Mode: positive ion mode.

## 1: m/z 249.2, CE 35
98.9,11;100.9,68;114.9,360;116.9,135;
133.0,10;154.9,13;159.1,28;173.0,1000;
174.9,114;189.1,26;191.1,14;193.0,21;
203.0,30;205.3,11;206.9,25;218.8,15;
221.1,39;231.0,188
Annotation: Best ion formula, uncertain: C13H29O4+. This spectrum alone may not be enough to confirm it. RT 39.9 min.

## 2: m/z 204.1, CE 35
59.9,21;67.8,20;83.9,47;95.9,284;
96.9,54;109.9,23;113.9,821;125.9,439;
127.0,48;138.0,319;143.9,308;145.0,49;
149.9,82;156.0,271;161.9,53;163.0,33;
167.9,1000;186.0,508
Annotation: Best ion formula, uncertain: C8H14NO5+. This spectrum alone may not be enough to confirm it. RT 40.9 min.

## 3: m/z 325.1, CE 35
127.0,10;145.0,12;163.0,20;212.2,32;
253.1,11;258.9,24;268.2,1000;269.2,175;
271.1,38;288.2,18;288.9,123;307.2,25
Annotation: Best ion formula, uncertain: C12H21O10+. This spectrum alone may not be enough to confirm it. RT 40.3 min.

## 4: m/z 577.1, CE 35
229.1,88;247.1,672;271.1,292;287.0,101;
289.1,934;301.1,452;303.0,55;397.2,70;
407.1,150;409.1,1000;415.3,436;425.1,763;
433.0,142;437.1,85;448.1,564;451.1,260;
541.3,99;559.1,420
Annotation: Best ion formula, uncertain: C30H25O12+. This spectrum alone may not be enough to confirm it. RT 39.9 min.
Structure candidates for C30H24O12 [M+H]+, most likely first: COc1cc(O)c2c(c1)C1=C(c3c(O)c(O)cc(C)c3-c3cc(OC)cc(O)c3C(=O)O)C(=O)C(O)=CC1(C)OC2=O 35% | something else 65%

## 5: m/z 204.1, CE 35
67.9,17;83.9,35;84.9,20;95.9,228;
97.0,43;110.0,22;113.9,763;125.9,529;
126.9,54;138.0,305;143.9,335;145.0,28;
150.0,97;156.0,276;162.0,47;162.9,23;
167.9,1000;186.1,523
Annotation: Best ion formula, uncertain: C8H14NO5+. This spectrum alone may not be enough to confirm it. RT 40.4 min.

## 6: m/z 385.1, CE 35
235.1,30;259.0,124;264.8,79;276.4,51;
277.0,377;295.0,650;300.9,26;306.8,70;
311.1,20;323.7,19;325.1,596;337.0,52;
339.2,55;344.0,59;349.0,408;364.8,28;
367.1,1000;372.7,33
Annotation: Best ion formula, uncertain: C20H17O8+. This spectrum alone may not be enough to confirm it. RT 40.2 min.

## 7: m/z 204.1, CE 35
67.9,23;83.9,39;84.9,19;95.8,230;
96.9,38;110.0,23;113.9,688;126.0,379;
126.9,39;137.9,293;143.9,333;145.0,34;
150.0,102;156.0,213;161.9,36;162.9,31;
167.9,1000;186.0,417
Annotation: Best ion formula, uncertain: C8H14NO5+. This spectrum alone may not be enough to confirm it. RT 39.8 min.

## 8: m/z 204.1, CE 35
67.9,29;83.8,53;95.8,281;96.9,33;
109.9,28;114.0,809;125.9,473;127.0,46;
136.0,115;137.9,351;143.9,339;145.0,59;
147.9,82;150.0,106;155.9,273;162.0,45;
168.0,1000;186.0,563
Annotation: Best ion formula, uncertain: C8H14NO5+. This spectrum alone may not be enough to confirm it. RT 41.6 min.

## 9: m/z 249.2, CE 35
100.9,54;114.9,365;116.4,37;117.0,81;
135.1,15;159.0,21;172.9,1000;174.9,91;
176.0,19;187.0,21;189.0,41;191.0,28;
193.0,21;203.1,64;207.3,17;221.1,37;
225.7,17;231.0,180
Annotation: Best ion formula, uncertain: C13H29O4+. This spectrum alone may not be enough to confirm it. RT 40.4 min.

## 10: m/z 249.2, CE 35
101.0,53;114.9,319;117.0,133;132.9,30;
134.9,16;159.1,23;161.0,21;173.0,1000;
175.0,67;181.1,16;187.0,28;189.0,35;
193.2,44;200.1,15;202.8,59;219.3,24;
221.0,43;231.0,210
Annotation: Best ion formula, uncertain: C13H29O4+. This spectrum alone may not be enough to confirm it. RT 40.5 min.

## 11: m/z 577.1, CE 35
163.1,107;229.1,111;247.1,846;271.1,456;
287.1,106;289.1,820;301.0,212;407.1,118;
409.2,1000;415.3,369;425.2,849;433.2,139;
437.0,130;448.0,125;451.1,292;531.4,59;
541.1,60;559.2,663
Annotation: Best ion formula, uncertain: C30H25O12+. This spectrum alone may not be enough to confirm it. RT 39.9 min.

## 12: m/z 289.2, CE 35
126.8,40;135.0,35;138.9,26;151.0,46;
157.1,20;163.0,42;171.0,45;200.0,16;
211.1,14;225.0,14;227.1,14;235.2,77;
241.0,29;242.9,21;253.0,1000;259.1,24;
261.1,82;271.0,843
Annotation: Best ion formula, uncertain: C14H25O6+. This spectrum alone may not be enough to confirm it. RT 42.1 min.

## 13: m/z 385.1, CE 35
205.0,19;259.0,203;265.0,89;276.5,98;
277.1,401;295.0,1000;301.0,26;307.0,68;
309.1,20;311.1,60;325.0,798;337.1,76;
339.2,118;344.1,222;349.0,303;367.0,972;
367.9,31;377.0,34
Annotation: Best ion formula, uncertain: C20H17O8+. This spectrum alone may not be enough to confirm it. RT 40.0 min.

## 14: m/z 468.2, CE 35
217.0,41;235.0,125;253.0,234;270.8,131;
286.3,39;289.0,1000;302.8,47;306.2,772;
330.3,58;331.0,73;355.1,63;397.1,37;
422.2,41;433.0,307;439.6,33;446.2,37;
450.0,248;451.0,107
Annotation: Best ion formula, uncertain: C20H38NO11+. This spectrum alone may not be enough to confirm it. RT 42.0 min.

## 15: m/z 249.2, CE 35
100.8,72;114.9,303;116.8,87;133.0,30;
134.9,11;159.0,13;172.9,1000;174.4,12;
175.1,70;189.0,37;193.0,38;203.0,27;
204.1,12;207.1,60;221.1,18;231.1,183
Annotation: Best ion formula, uncertain: C13H29O4+. This spectrum alone may not be enough to confirm it. RT 39.9 min.

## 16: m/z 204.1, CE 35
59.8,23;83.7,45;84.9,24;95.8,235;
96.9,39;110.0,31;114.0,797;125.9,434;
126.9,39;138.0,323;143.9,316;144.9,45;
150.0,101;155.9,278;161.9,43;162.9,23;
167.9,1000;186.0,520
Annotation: Best ion formula, uncertain: C8H14NO5+. This spectrum alone may not be enough to confirm it. RT 40.3 min.

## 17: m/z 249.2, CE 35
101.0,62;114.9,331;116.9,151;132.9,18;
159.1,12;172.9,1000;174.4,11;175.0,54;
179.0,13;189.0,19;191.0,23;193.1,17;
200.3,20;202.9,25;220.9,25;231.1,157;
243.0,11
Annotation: Best ion formula, uncertain: C13H29O4+. This spectrum alone may not be enough to confirm it. RT 41.9 min.

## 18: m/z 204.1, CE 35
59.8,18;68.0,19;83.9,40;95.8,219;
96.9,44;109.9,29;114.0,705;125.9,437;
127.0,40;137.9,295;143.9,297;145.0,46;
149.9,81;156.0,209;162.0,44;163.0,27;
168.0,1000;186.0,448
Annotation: Best ion formula, uncertain: C8H14NO5+. This spectrum alone may not be enough to confirm it. RT 39.9 min.

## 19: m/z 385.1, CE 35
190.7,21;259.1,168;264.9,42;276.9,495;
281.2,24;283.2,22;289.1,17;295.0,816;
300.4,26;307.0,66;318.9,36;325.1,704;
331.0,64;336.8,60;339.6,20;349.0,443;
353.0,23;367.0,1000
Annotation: Best ion formula, uncertain: C20H17O8+. This spectrum alone may not be enough to confirm it. RT 40.8 min.

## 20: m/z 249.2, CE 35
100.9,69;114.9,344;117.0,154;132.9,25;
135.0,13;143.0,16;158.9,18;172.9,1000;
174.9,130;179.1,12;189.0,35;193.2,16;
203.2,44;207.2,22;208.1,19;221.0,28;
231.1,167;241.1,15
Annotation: Best ion formula, uncertain: C13H29O4+. This spectrum alone may not be enough to confirm it. RT 41.0 min.

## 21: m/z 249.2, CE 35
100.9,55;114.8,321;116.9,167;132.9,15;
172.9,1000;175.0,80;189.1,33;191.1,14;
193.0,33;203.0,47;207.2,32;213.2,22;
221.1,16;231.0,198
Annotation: Best ion formula, uncertain: C13H29O4+. This spectrum alone may not be enough to confirm it. RT 41.9 min.

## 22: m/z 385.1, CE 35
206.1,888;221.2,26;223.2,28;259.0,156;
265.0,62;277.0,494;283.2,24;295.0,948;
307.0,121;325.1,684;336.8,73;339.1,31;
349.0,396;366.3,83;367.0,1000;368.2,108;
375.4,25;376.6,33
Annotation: Best ion formula, uncertain: C20H17O8+. This spectrum alone may not be enough to confirm it. RT 42.1 min.

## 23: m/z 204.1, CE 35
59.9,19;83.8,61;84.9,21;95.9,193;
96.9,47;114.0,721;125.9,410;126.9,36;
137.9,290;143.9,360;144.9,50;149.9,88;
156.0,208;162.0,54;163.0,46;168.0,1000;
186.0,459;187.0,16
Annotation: Best ion formula, uncertain: C8H14NO5+. This spectrum alone may not be enough to confirm it. RT 40.8 min.

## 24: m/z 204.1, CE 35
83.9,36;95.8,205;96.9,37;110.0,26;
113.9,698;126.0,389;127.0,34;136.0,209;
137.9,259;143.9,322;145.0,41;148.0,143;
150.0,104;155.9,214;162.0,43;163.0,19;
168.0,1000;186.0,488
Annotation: Best ion formula, uncertain: C8H14NO5+. This spectrum alone may not be enough to confirm it. RT 41.5 min.

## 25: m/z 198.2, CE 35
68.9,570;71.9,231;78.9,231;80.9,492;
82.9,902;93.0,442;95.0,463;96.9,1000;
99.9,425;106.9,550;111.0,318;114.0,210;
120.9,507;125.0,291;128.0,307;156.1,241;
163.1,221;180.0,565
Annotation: Best ion formula, uncertain: C12H24NO+. This spectrum alone may not be enough to confirm it. RT 40.3 min.

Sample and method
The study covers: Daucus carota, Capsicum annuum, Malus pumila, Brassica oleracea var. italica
MS platform: LTQ-FT (Thermo Fisher Scientific)
Sample: tissue: flesh of fruit; isolate: KDRI2022_SE62_KP007; organism: Vitis sp.
Data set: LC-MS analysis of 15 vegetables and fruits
